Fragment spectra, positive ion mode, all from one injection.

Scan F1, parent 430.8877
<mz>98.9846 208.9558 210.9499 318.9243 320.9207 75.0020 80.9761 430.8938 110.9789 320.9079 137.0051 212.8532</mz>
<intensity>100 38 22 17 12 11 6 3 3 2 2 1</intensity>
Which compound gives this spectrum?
Likely inorganic or metal-containing ion. It comes off at 29.0 min.

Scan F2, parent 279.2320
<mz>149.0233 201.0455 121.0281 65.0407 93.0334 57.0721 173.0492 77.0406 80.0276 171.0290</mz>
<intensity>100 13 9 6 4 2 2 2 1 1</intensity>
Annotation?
Tentative composition C18H31O2+. The call may need more than this one scan. Some main peaks are unassigned, so the spectrum may be mixed. It comes off at 28.8 min.

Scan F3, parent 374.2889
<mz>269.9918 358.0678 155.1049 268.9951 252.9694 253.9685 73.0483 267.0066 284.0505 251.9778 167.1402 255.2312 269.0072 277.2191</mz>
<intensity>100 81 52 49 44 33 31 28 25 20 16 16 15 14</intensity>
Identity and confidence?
Tentative composition C20H40NO5+. Some main peaks are unassigned, so the spectrum may be mixed. It comes off at 29.4 min.

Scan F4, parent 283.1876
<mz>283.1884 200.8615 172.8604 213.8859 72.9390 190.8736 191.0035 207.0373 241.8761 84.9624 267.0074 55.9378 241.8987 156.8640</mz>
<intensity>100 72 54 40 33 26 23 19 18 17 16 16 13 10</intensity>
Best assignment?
Tentative composition C14H28NaO4+. Another ion of the same compound would help confirm this. Some main peaks are unassigned, so the spectrum may be mixed. It comes off at 29.0 min.

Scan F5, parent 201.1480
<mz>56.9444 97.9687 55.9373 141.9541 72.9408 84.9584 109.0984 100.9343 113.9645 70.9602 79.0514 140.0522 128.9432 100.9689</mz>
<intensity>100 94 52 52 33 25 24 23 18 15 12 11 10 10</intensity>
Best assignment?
Likely inorganic or metal-containing ion. It comes off at 28.7 min.

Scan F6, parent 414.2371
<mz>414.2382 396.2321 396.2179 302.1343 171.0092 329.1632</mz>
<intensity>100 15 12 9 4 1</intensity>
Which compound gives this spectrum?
Tentative composition C21H33N3NaO4+. Another ion of the same compound would help confirm this. It comes off at 28.4 min.

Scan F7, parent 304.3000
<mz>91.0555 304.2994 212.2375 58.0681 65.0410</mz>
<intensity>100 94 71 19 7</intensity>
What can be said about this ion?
Tentatively Benzododecinium, CCCCCCCCCCCC[N+](C)(C)Cc1ccccc1 or a related isomer (C21H38N, [M]+). It comes off at 29.5 min.
Structure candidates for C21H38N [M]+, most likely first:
  Benzododecinium, CCCCCCCCCCCC[N+](C)(C)Cc1ccccc1, p=56%
  something else, p=44%
Peaks:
  91.0555 = C7H7+
  212.2375 = C14H30N+ loss of C7H8
  304.2994 = precursor

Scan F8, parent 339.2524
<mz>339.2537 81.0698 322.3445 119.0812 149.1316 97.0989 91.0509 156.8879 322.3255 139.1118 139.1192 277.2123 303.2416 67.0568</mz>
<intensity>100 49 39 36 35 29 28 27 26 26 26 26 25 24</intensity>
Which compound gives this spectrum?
Tentative composition C20H35O4+. It comes off at 29.1 min.

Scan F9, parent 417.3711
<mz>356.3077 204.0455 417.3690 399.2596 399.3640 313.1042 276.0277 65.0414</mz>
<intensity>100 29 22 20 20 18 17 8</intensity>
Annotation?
Ranked ion formulas (unconfirmed): C28H49O2+, score 0.73. If right, neutral C28H48O2, [M+H]+. Losses from the precursor: H2O to 399.3640. It comes off at 29.4 min.

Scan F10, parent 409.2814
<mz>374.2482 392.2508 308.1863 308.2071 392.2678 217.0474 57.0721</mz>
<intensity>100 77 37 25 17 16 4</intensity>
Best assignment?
Tentative composition C21H37N4O4+. A better scan would help confirm this. It comes off at 28.3 min.

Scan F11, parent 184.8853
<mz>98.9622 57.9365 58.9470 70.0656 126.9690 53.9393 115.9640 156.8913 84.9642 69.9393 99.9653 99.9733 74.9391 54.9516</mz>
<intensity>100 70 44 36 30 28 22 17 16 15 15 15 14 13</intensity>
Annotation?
Likely inorganic or metal-containing ion. It comes off at 28.9 min.

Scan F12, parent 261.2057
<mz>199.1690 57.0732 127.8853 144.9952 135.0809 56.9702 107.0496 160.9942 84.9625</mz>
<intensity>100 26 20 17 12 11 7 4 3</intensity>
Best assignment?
[M+H]+ of C14H28O4; best candidate, uncertain: 2-(2-hydroxyethoxy)ethyl decanoate, CCCCCCCCCC(=O)OCCOCCO. It comes off at 29.1 min.
Structure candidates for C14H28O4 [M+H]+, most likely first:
  2-(2-hydroxyethoxy)ethyl decanoate, CCCCCCCCCC(=O)OCCOCCO, p=63%
  something else, p=37%
Peaks:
  107.0496 = C7H7O+ loss of C7H22O3
  135.0809 = C9H11O+ loss of C5H18O3
  199.1690 = C12H23O2+ loss of C2H6O2

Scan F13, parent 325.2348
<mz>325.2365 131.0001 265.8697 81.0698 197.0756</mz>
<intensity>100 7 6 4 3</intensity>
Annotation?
Tentative composition C17H34NaO4+. Another ion of the same compound would help confirm this. It comes off at 29.4 min.

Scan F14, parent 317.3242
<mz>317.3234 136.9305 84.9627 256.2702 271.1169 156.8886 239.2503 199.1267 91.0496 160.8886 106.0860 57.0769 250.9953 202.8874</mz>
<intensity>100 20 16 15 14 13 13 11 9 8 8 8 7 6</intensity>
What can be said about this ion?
By mass alone: 106.0860 C4H12NO2+. It comes off at 28.8 min.

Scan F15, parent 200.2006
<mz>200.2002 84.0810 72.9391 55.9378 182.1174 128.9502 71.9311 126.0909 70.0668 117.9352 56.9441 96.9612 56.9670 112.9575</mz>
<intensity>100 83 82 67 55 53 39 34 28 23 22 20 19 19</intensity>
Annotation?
Likely formula C12H25NO ([M+H]+, ion C12H26NO+). Some main peaks are unassigned, so the spectrum may be mixed. It comes off at 29.0 min.

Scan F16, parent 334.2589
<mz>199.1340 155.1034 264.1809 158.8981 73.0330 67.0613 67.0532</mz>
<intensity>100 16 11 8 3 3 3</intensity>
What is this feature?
Tentative composition C17H36NO5+. A better scan would help confirm this. Some main peaks are unassigned, so the spectrum may be mixed. It comes off at 28.5 min.

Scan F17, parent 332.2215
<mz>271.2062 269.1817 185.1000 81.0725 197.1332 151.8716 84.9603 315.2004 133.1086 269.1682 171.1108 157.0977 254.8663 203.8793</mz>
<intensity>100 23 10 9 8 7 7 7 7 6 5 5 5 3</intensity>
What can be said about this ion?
Tentative composition C20H30NO3+. It comes off at 28.7 min.
Peaks:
  197.1332 = C15H17+ loss of C5H13NO3
  271.2062 = C19H27O+ loss of CH3NO2

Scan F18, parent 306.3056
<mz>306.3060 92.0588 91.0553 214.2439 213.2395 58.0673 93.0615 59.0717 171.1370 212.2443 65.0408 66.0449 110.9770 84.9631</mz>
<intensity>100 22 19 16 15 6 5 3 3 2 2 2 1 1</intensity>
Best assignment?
Tentative composition C21H38N+. What was isolated is the M+2 isotope of that ion. It comes off at 29.6 min.

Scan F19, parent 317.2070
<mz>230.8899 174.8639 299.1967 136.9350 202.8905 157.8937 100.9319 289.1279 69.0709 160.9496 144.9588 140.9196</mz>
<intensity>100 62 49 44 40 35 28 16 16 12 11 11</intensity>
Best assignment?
Losses from the precursor: H2O to 299.1967. By mass alone: 69.0709 C5H9+. It comes off at 29.1 min.

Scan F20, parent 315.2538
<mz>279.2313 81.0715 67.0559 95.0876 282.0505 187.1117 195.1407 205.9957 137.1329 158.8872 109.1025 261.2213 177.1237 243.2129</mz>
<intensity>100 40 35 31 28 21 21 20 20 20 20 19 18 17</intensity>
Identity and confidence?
Likely formula C18H34O4 ([M+H]+, ion C18H35O4+). It comes off at 29.1 min.

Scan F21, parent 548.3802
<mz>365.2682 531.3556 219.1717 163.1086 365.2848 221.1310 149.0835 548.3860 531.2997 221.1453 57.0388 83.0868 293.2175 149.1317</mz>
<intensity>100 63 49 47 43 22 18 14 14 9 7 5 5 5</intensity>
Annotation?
Losses from the precursor: NH3 to 531.3556. By mass alone: 83.0868 C6H11+. It comes off at 28.9 min.

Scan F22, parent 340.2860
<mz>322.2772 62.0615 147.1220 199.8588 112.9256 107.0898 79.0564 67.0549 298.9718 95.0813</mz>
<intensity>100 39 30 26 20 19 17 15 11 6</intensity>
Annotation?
Tentative composition C20H38NO3+. It comes off at 29.2 min.

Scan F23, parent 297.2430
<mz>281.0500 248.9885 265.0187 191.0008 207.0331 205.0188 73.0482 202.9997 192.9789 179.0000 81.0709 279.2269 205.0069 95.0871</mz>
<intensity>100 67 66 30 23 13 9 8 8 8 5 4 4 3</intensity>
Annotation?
Likely siloxane background ion. It comes off at 28.7 min.

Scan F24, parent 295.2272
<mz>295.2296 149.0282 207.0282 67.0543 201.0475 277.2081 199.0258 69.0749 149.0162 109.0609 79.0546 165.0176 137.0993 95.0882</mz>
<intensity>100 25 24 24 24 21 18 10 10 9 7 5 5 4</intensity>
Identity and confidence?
Tentative composition C18H31O3+. The call may need more than this one scan. It comes off at 28.2 min.

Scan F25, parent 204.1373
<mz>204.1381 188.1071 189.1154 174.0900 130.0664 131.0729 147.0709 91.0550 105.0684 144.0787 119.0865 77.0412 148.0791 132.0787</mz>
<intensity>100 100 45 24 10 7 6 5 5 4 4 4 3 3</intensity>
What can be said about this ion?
Likely formula C13H17NO ([M+H]+, ion C13H18NO+). It comes off at 29.6 min.
Peaks:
  91.0550 = C7H7+ loss of C6H11NO
  130.0664 = C9H8N+ loss of C4H10O
  188.1071 = C12H14NO+ loss of CH4
  189.1154 = C12H15NO+•
  204.1381 = precursor

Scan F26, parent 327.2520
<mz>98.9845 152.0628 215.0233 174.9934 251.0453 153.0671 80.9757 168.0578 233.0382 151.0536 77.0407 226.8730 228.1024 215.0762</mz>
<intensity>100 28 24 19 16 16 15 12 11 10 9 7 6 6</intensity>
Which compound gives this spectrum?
Tentative composition C19H35O4+. Another ion of the same compound would help confirm this. Some main peaks are unassigned, so the spectrum may be mixed. It comes off at 28.9 min.

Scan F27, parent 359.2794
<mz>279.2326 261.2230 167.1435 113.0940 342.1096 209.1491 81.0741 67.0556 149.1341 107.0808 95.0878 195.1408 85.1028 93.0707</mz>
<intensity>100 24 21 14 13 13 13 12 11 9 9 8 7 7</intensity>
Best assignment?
Tentative composition C20H39O5+. It comes off at 28.8 min.
Peaks:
  93.0707 = C7H9+
  149.1341 = C11H17+
  167.1435 = C11H19O+ loss of C9H20O4
  261.2230 = C18H29O+ loss of C2H10O4
  279.2326 = C18H31O2+ loss of C2H8O3

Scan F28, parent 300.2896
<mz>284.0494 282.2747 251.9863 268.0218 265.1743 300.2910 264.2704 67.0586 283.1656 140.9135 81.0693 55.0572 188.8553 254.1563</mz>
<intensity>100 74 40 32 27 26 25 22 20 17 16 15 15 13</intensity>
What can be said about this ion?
The ion is C18H38NO2+. Some main peaks are unassigned, so the spectrum may be mixed. It comes off at 29.3 min.

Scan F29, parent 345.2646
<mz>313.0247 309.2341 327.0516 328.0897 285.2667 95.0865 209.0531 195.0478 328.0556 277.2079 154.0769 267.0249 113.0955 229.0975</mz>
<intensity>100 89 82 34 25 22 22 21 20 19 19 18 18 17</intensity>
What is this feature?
Tentative composition C19H37O5+. A better scan would help confirm this. Some main peaks are unassigned, so the spectrum may be mixed. It comes off at 28.9 min.

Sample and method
Source given for the study: vinegar
Mass spectrometer: Agilent 5977B,  TripleTOF5600
Run details: material: commercial vinegar
Project: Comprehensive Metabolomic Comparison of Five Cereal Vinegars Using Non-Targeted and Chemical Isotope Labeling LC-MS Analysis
